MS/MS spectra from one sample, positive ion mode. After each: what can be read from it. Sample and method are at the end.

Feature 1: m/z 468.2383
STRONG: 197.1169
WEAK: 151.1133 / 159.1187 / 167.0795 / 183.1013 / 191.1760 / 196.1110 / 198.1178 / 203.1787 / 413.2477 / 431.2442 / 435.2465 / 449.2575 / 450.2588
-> Best ion formula, uncertain: C27H34NO6+. (p = 0.52). Retention time: 5.5 min.
Annotated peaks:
- 183.1013 = C10H15O3+
- 196.1110 = C14H14N+
- 197.1169 = C11H17O3+
- 203.1787 = C15H23+

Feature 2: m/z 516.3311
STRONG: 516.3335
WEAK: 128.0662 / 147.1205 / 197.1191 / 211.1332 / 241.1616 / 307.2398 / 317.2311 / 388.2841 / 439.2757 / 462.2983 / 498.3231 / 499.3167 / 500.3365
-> Best ion formula, uncertain: C30H46NO6+. A better scan would help confirm this. Retention time: 5.6 min.

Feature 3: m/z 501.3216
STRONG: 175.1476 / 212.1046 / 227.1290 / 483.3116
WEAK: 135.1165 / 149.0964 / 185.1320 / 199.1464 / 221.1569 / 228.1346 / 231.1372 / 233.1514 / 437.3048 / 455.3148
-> Ion C30H45O6+, likely [M+H]+ of C30H44O6; structure open. Retention time: 5.6 min.

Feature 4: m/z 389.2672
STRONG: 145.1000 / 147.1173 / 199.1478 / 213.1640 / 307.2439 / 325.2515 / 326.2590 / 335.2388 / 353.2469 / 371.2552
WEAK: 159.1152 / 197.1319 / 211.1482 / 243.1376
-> Tentatively 3,12-Diketocholanic acid, CC(CCC(=O)O)C1CCC2C3CCC4CC(=O)CCC4(C)C3CC(=O)C12C (C24H36O4, [M+H]+). (p = 0.67). Retention time: 5.7 min.
Annotated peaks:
- 145.1000 = C11H13+
- 147.1173 = C11H15+
- 197.1319 = C15H17+
- 199.1478 = C15H19+
- 211.1482 = C16H19+
- 213.1640 = C16H21+
- 243.1376 = C16H19O2+
- 325.2515 = C23H33O+ (CH2O2 + H2O lost)
- 326.2590 = C23H34O+•
- 353.2469 = C24H33O2+ (2 H2O lost)
Candidates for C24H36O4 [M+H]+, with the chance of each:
- 3,12-Diketocholanic acid, CC(CCC(=O)O)C1CCC2C3CCC4CC(=O)CCC4(C)C3CC(=O)C12C, p=67%
- 7,12-Dioxo-5beta-cholan-24-oic acid, CC(CCC(=O)O)C1CCC2C3C(=O)CC4CCCCC4(C)C3CC(=O)C12C, p=3%
- none of these, p=30%

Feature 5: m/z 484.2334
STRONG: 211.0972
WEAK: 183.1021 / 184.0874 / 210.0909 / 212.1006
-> [M+H]+ of C28H29N5O3; a weak lead is CN(C(=O)Oc1cccc(-c2ccc(N3CCOCC3)cc2)c1)C1(c2ccnc(C#N)n2)CCCC1 or something close to it. (p = 0.51). Retention time: 5.7 min.
Annotated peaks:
- 183.1021 = C10H15O3+
- 184.0874 = C11H10N3+
- 210.0909 = C14H12NO+
- 211.0972 = C12H11N4+

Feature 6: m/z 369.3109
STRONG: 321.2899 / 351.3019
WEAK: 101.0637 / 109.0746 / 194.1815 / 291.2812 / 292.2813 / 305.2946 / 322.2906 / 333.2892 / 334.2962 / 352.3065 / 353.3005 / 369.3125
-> Best ion formula, uncertain: C21H41N2O3+. A better scan would help confirm this. Retention time: 5.9 min.

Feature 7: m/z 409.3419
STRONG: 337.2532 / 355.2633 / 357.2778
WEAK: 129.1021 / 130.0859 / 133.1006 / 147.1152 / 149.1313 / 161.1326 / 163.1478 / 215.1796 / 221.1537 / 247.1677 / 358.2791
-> Best ion formula, uncertain: C24H45N2O3+. Much of the strong signal is not assigned to this ion. Retention time: 6.0 min.

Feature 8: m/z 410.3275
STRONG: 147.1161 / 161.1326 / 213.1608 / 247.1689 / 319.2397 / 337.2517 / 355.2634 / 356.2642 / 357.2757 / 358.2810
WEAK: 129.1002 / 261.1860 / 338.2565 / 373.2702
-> Ion formula C24H44NO4+; adduct and structure open. A better scan would help confirm this. Much of the strong signal is not assigned to this ion. Retention time: 6.0 min.

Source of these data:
Species: Mus musculus
Instrument: impact
Study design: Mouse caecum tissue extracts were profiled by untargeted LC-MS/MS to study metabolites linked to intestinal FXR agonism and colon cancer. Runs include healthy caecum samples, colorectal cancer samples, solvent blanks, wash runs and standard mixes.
Run details: extract: methanol-water (1:1); health: healthy; method: C18 RP-UHPLC, Bruker Maxis Impact, positive ESI; material: caecum tissue
Title: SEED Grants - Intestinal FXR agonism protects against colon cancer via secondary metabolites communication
